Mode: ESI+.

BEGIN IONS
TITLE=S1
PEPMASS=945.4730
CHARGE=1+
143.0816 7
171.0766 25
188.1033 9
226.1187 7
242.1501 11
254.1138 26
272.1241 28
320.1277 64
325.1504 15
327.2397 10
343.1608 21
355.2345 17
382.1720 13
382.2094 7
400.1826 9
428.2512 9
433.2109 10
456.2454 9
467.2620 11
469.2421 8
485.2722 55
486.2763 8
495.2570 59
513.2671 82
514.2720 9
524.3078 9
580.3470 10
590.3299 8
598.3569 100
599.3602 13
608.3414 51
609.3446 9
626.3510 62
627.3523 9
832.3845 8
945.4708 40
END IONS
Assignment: C48H65N8O12+; most likely C24H32N4O6 as [2M+H]+. No structure assigned. Another ion of the same compound would help confirm this. Estimated probability 0.79. Eluted at 3.0 min.
Annotated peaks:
  945.4708 = C48H65N8O12+ (precursor)
  382.2094 = C17H28N5O5+
  327.2397 = C16H31N4O3+
  320.1277 = C20H18NO3+
  272.1241 = C11H18N3O5+
  254.1138 = C11H16N3O4+
  242.1501 = C11H20N3O3+
  226.1187 = C10H16N3O3+
  188.1033 = C7H14N3O3+
  171.0766 = C7H11N2O3+
  143.0816 = C6H11N2O2+

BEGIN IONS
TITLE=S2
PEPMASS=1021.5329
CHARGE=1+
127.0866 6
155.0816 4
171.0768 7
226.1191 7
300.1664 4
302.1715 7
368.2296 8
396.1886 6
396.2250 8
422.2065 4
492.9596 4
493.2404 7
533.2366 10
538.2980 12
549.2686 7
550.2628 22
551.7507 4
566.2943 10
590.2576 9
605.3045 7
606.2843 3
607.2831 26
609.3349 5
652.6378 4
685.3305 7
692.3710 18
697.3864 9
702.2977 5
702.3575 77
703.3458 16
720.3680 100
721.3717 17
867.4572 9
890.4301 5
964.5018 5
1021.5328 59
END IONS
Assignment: By mass alone: 171.0768 C7H11N2O3+, 127.0866 C6H11N2O+. Eluted at 3.1 min.

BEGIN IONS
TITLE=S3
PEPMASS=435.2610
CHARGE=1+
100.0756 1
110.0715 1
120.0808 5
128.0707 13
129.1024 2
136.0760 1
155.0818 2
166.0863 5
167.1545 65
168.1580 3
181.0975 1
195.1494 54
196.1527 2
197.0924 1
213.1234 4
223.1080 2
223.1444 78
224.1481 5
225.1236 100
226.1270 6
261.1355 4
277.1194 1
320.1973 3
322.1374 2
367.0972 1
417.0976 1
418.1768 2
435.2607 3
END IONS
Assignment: C22H35N4O5+; most likely C22H34N4O5 as [M+H]+. No structure assigned. Estimated probability 0.81. Eluted at 3.1 min.
Annotated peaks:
  435.2607 = C22H35N4O5+ (precursor)
  225.1236 = C11H17N2O3+
  223.1444 = C12H19N2O2+
  195.1494 = C11H19N2O+
  167.1545 = C10H19N2+
  166.0863 = C9H12NO2+
  128.0707 = C6H10NO2+
  120.0808 = C8H10N+

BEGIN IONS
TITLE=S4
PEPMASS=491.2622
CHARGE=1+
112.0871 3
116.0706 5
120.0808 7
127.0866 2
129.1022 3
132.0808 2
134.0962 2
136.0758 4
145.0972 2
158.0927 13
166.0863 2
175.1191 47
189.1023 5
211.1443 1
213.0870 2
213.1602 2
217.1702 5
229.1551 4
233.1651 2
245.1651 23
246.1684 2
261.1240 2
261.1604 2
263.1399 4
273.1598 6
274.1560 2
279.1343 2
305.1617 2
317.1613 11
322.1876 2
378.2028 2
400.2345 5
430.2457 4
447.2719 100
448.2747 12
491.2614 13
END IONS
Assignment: C23H35N6O6+; most likely C23H34N6O6 as [M+H]+. No structure assigned. Estimated probability 0.90. Eluted at 3.1 min.
Annotated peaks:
  491.2614 = C23H35N6O6+ (precursor)
  447.2719 = C22H35N6O4+ loss of CO2
  430.2457 = C22H32N5O4+ loss of CH3NO2
  400.2345 = C21H30N5O3+ loss of C2H5NO3
  317.1613 = C16H21N4O3+ loss of C7H14N2O3
  273.1598 = C16H21N2O2+
  245.1651 = C15H21N2O+
  217.1702 = C14H21N2+
  189.1023 = C11H13N2O+
  175.1191 = C6H15N4O2+
  158.0927 = C6H12N3O2+
  120.0808 = C8H10N+
  116.0706 = C5H10NO2+

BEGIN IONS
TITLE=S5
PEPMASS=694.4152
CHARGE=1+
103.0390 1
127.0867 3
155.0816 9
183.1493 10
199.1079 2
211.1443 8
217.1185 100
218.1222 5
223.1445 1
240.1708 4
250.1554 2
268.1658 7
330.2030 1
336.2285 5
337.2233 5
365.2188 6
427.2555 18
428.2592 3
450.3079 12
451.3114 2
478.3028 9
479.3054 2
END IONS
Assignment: Best ion formula, uncertain: C33H56N7O9+. Estimated probability 0.63. Eluted at 3.2 min.
Annotated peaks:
  427.2555 = C20H35N4O6+
  336.2285 = C18H30N3O3+
  268.1658 = C13H22N3O3+
  240.1708 = C12H22N3O2+
  217.1185 = C9H17N2O4+
  211.1443 = C11H19N2O2+
  183.1493 = C10H19N2O+
  155.0816 = C7H11N2O2+

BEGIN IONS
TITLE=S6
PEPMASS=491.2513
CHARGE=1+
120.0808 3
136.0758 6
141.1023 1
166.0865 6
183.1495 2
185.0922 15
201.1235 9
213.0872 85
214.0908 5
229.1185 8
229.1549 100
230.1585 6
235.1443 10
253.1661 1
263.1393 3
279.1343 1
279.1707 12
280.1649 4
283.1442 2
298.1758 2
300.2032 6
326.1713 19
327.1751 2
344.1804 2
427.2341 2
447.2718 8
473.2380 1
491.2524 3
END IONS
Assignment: Best ion formula, uncertain: C24H35N4O7+. Estimated probability 0.69. Eluted at 3.2 min.
Annotated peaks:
  491.2524 = C24H35N4O7+ (precursor)
  326.1713 = C15H24N3O5+ loss of C9H11NO2
  280.1649 = C14H22N3O3+
  279.1707 = C15H23N2O3+
  235.1443 = C13H19N2O2+
  229.1549 = C11H21N2O3+
  229.1185 = C10H17N2O4+
  213.0872 = C9H13N2O4+
  201.1235 = C9H17N2O3+
  185.0922 = C8H13N2O3+
  166.0865 = C9H12NO2+
  136.0758 = C8H10NO+

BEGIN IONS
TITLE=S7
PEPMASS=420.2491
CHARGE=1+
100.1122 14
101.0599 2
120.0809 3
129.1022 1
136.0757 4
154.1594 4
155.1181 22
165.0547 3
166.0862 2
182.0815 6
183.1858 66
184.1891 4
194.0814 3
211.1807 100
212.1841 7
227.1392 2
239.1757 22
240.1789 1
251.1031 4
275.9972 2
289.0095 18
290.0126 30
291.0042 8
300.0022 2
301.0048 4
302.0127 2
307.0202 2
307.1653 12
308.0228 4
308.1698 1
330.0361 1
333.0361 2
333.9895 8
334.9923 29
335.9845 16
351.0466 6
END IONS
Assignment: Best ion formula, uncertain: C22H34N3O5+. Estimated probability 0.64. Eluted at 3.3 min.
Annotated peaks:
  307.1653 = C16H23N2O4+ loss of C6H11NO
  251.1031 = C12H15N2O4+ loss of C10H19NO
  239.1757 = C13H23N2O2+ loss of C9H11NO3
  211.1807 = C12H23N2O+
  183.1858 = C11H23N2+
  182.0815 = C9H12NO3+
  155.1181 = C8H15N2O+
  136.0757 = C8H10NO+
  100.1122 = C6H14N+

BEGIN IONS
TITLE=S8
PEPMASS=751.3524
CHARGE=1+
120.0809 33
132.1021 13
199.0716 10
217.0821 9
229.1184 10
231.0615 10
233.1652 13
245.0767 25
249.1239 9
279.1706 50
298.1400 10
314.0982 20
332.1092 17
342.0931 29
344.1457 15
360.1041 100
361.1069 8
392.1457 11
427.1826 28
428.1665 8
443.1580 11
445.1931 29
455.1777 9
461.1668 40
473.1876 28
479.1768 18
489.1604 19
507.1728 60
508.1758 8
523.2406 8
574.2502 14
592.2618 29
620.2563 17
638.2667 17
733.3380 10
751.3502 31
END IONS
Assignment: C34H51N6O13+; most likely C34H50N6O13 as [M+H]+. No structure assigned. Likely class: Carboxylic acids and derivatives. Estimated probability 0.79. Eluted at 3.3 min.
Annotated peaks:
  751.3502 = C34H51N6O13+ (precursor)
  638.2667 = C28H40N5O12+ loss of C6H11NO
  620.2563 = C28H38N5O11+ loss of C6H13NO2
  592.2618 = C27H38N5O10+ loss of C7H13NO3
  507.1728 = C22H27N4O10+
  473.1876 = C19H29N4O10+
  428.1665 = C18H26N3O9+
  392.1457 = C18H22N3O7+
  360.1041 = C13H18N3O9+
  344.1457 = C14H22N3O7+
  342.0931 = C13H16N3O8+
  332.1092 = C12H18N3O8+
  314.0982 = C12H16N3O7+
  298.1400 = C13H20N3O5+
  279.1706 = C15H23N2O3+
  249.1239 = C13H17N2O3+
  245.0767 = C9H13N2O6+
  233.1652 = C14H21N2O+
  231.0615 = C8H11N2O6+
  229.1184 = C10H17N2O4+
  217.0821 = C8H13N2O5+
  199.0716 = C8H11N2O4+
  132.1021 = C6H14NO2+
  120.0809 = C8H10N+

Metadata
Species: Pseudomonas sp. GV077
Mass spectrometer: Q Exactive
Study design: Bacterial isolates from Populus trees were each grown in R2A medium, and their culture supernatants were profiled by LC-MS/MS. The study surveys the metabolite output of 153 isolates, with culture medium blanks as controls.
Extract: methanol-water (1:1)
Medium: R2A
Method: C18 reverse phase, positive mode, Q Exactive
Material: culture supernatant
Strain: Pseudomonas sp. GV077
Dataset: Populus trees 153 microbial isolates
Repository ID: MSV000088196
